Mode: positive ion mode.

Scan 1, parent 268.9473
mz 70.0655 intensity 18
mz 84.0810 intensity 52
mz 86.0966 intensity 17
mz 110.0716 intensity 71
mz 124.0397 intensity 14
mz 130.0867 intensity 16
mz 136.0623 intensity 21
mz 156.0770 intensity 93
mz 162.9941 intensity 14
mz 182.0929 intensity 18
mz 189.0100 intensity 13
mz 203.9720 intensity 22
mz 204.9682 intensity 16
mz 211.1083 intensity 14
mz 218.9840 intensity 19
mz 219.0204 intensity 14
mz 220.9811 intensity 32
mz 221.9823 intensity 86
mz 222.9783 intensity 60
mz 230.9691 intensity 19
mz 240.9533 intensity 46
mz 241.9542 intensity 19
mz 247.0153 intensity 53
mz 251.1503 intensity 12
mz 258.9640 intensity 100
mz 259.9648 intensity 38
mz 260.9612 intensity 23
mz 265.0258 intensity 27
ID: Reads as inorganic or metal-containing ion. Confidence 0.80. RT = 0.2 min

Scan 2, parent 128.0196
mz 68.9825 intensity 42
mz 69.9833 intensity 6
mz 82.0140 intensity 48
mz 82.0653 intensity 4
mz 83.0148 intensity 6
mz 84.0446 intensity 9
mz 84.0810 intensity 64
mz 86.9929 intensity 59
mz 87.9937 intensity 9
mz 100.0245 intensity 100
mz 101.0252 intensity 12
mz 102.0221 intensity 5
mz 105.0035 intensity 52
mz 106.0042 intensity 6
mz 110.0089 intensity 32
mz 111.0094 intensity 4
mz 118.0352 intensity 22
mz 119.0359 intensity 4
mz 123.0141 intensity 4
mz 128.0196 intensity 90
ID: Reads as magnesium adduct ion (MgC3H6NO3+). Confidence 0.73. RT = 0.3 min

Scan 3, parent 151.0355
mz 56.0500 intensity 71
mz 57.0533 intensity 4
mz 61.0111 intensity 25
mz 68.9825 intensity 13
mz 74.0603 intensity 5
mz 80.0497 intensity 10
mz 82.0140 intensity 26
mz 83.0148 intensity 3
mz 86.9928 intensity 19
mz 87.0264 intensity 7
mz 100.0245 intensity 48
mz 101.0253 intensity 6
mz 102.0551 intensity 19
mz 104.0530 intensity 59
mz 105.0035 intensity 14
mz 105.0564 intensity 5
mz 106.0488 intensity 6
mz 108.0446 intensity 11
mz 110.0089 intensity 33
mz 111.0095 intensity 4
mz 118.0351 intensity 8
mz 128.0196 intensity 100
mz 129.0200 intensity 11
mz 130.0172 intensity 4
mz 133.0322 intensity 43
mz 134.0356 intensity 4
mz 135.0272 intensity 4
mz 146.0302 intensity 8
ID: Reads as magnesium adduct ion (MgC5H7N2O2+). This scan alone may not settle the call. Confidence 0.77. RT = 0.3 min

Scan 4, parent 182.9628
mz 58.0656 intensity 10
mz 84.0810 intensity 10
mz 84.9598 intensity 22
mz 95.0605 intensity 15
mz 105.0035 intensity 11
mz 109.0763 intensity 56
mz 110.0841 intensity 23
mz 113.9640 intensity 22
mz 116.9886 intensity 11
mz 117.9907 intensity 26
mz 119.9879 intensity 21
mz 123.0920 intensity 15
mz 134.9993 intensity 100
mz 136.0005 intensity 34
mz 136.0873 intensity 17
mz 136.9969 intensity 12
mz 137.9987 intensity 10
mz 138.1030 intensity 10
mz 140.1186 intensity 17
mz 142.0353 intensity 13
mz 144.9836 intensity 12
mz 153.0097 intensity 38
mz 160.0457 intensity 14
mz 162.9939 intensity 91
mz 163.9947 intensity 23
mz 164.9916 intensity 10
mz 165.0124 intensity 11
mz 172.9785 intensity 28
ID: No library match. Formula: undetermined. RT = 0.2 min

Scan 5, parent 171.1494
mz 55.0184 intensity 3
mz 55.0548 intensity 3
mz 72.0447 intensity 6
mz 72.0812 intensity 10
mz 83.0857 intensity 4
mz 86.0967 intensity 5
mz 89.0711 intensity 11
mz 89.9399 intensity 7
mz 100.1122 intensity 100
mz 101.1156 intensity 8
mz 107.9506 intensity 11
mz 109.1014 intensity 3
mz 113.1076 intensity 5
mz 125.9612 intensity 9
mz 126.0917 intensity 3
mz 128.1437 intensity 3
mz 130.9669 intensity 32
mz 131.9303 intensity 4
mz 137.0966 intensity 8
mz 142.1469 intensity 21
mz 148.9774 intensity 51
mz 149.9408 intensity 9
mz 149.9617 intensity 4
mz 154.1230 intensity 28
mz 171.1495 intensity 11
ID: Likely formula C9H18N2O ([M+H]+, ion C9H19N2O+). Confidence 0.80. RT = 0.2 min.
Peak assignments: 171.1495 precursor; 154.1230 C9H16NO+ (NH3 lost); 113.1076 C6H13N2+ (C3H6O lost); 100.1122 C6H14N+ (C3H5NO lost); 89.0711 C3H9N2O+ (C6H10 lost); 86.0967 C5H12N+ (C4H7NO lost); 72.0812 C4H10N+ (C5H9NO lost); 72.0447 C3H6NO+ (C6H13N lost)

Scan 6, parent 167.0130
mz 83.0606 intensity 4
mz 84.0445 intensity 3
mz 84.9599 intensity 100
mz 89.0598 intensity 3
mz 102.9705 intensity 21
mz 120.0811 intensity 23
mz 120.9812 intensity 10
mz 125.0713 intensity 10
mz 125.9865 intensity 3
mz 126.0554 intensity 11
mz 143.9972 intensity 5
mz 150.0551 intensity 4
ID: Reads as calcium adduct ion (CaC5H7N2O2+). Confidence 0.65. RT = 0.2 min

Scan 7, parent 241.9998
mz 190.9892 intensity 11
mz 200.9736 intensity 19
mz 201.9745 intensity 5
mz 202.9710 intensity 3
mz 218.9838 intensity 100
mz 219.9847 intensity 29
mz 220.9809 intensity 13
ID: Reads as inorganic or metal-containing ion. Confidence 0.80. RT = 0.2 min

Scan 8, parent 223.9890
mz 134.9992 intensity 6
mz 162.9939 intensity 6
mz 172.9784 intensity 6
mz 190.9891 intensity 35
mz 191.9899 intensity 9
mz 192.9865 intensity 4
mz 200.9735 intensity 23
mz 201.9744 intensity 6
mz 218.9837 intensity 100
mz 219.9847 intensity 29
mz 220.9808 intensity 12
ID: Reads as metal adduct ion. Confidence 0.58. RT = 0.2 min

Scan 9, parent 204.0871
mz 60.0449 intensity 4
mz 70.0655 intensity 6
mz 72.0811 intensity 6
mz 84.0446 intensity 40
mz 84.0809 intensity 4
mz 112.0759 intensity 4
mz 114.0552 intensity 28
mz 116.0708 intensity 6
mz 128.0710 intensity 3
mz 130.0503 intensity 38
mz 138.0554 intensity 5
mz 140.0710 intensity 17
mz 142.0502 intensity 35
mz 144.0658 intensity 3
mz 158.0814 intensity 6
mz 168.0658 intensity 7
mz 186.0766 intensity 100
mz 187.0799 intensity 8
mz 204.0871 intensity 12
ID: Likely formula C8H13NO5 ([M+H]+, ion C8H14NO5+). Class: Carboxylic acids and derivatives. Confidence 0.85. RT = 0.3 min.
Peak assignments: 204.0871 precursor; 186.0766 C8H12NO4+ (H2O lost); 168.0658 C8H10NO3+ (2 H2O lost); 158.0814 C7H12NO3+ (CH2O2 lost); 142.0502 C6H8NO3+ (C2H6O2 lost); 140.0710 C7H10NO2+ (CH2O2 + H2O lost); 138.0554 C7H8NO2+ (CH6O3 lost); 130.0503 C5H8NO3+ (C3H6O2 lost); 116.0708 C5H10NO2+ (C3H4O3 lost); 114.0552 C5H8NO2+ (C3H6O3 lost); 112.0759 C6H10NO+ (C2H4O4 lost); 84.0446 C4H6NO+ (C4H8O4 lost); 72.0811 C4H10N+ (C4H4O5 lost); 70.0655 C4H8N+ (C4H6O5 lost)

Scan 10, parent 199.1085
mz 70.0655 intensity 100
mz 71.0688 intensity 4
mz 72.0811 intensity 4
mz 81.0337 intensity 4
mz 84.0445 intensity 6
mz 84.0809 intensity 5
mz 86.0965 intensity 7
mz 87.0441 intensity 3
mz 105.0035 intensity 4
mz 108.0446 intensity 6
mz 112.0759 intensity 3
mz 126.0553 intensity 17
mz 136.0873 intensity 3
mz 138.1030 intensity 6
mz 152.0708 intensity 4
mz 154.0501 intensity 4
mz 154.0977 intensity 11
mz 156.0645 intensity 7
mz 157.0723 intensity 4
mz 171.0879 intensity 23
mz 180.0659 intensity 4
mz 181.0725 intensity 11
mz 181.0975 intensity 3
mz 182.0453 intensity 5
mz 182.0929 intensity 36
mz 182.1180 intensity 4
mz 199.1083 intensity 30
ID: Ion formula probably C9H15N2O3+. Confidence 0.56. RT = 0.3 min.
Peak assignments: 199.1083 precursor; 152.0708 C8H10NO2+ (CH5NO lost); 126.0553 C6H8NO2+ (C3H7NO lost); 108.0446 C6H6NO+ (C3H9NO2 lost); 86.0965 C5H12N+ (C4H3NO3 lost); 84.0809 C5H10N+ (C4H5NO3 lost); 84.0445 C4H6NO+ (C5H9NO2 lost); 72.0811 C4H10N+ (C5H5NO3 lost); 70.0655 C4H8N+ (C5H7NO3 lost)

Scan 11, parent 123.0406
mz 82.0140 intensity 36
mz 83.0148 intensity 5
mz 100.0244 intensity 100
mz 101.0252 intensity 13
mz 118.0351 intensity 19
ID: Reads as magnesium adduct ion (MgC4H7N2O+). Confidence 0.89. RT = 0.2 min

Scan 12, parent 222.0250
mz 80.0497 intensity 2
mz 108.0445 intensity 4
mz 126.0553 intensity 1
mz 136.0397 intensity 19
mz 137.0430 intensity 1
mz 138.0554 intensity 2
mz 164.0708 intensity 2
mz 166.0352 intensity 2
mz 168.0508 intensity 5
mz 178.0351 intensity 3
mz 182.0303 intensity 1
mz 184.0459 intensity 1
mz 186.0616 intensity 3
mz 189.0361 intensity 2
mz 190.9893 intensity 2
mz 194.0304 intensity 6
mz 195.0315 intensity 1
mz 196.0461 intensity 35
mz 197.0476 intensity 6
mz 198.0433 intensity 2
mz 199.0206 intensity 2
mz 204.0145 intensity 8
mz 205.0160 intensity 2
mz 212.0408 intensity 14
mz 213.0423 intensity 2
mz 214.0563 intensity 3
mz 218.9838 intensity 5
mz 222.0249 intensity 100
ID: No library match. Formula: undetermined. Precursor loses H2O to 204.0145, CO to 194.0304. RT = 0.3 min

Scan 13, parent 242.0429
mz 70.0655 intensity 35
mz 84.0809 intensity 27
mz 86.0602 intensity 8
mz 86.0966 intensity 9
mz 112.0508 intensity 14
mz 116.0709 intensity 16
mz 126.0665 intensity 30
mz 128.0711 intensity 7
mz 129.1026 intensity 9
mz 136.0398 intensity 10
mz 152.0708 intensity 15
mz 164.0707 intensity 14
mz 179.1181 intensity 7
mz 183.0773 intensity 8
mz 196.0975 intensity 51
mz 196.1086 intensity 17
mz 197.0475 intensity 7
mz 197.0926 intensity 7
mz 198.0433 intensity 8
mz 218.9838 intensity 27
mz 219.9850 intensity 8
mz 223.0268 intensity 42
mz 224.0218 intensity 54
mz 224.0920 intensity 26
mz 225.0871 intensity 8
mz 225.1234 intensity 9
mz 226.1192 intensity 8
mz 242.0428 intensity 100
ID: Ion formula probably C8H13KNO5+. This ion alone may not settle the call. RT = 0.3 min

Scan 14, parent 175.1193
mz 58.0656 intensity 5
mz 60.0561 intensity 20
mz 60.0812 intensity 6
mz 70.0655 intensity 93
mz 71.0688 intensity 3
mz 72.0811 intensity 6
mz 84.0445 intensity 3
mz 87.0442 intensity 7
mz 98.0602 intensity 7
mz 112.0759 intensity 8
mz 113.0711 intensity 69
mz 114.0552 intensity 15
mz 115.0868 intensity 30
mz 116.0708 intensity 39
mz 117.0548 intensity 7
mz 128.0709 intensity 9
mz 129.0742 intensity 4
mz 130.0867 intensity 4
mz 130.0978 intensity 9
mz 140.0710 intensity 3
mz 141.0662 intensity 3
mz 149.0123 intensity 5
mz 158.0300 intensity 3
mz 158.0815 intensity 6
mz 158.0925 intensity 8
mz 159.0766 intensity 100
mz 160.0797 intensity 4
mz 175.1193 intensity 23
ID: Likely Arginine, NC(N)=NCCCC(N)C(=O)O (C6H14N4O2, [M+H]+). Class: Carboxylic acids and derivatives. Confidence 0.89. RT = 0.2 min.
Candidates for C6H14N4O2 [M+H]+, with the chance of each: Arginine, NC(N)=NCCCC(N)C(=O)O, p=89%; not listed, p=11%
Peak assignments: 175.1193 precursor; 158.0925 C6H12N3O2+ (NH3 lost); 130.0978 C5H12N3O+ (CH3NO lost); 116.0708 C5H10NO2+ (CH5N3 lost); 115.0868 C5H11N2O+ (CH4N2O lost); 114.0552 C5H8NO2+ (CH7N3 lost); 113.0711 C5H9N2O+ (CH6N2O lost); 98.0602 C5H8NO+ (CH7N3O lost); 87.0442 C4H7O2+ (C2H8N4 lost); 72.0811 C4H10N+ (C2H5N3O2 lost); 70.0655 C4H8N+ (C2H7N3O2 lost); 60.0812 C3H10N+ (C3H5N3O2 lost); 58.0656 C3H8N+ (C3H7N3O2 lost)

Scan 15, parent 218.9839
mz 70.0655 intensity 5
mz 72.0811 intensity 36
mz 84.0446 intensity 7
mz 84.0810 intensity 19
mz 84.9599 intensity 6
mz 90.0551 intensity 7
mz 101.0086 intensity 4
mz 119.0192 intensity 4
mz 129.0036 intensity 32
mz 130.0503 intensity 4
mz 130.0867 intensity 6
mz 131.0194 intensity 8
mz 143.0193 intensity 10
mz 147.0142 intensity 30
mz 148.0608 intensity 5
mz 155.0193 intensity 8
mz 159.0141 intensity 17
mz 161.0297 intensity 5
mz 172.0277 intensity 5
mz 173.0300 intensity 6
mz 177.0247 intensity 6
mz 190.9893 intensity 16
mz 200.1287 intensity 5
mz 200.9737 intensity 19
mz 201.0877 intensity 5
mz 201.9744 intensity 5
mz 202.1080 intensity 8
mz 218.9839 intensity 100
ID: Ion formula probably C7H4N2NaO3S+. The call may need more than this one scan. RT = 0.2 min

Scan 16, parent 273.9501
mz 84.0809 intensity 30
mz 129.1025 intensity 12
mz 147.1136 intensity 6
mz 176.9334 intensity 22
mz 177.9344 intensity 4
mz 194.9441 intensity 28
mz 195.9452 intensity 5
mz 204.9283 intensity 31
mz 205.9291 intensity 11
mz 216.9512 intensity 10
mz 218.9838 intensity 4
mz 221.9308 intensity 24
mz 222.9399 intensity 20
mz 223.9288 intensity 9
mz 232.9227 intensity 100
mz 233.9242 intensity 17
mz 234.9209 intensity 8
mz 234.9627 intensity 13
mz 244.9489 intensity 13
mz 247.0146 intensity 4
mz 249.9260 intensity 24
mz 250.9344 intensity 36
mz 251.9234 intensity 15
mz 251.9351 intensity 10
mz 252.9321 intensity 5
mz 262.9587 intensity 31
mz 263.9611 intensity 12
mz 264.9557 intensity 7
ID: Reads as inorganic or metal-containing ion. Confidence 0.80. RT = 0.2 min

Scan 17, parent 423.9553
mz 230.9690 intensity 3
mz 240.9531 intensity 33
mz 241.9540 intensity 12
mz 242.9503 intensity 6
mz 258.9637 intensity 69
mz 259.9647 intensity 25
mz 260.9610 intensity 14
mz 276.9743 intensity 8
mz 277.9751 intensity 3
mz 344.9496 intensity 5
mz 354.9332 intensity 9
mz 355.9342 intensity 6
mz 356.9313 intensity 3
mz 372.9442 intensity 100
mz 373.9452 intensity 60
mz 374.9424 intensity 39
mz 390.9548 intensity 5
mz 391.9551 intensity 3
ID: Reads as inorganic or metal-containing ion. Confidence 0.80. RT = 0.2 min

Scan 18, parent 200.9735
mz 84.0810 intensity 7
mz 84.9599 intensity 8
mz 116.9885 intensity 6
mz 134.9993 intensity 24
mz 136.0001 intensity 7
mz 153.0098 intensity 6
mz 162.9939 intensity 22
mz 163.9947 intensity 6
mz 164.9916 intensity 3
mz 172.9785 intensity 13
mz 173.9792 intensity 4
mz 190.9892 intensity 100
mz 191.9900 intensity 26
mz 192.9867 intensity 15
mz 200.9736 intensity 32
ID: Reads as magnesium adduct ion (MgC8H3NO2S+). Confidence 0.62. RT = 0.2 min

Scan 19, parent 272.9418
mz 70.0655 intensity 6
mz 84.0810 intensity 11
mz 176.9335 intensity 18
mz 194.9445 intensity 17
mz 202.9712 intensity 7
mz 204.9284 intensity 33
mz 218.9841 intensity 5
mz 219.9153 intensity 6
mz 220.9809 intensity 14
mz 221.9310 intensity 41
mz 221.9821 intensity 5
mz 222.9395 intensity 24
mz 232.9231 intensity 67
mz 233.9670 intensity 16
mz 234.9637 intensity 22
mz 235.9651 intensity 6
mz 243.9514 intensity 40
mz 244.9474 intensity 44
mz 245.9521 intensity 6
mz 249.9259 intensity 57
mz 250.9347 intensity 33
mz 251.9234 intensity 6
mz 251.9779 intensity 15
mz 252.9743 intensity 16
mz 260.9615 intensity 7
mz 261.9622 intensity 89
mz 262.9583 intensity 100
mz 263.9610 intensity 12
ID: Reads as inorganic or metal-containing ion. Confidence 0.80. RT = 0.2 min

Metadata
Organism or sample type: Homo sapiens
Acquired on: Q Exactive
Preparation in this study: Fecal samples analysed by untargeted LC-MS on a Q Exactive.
Material: feces
Clinical group: inflammatory bowel disease
Dataset: IBD Stool Samples Metabolomics
Accession: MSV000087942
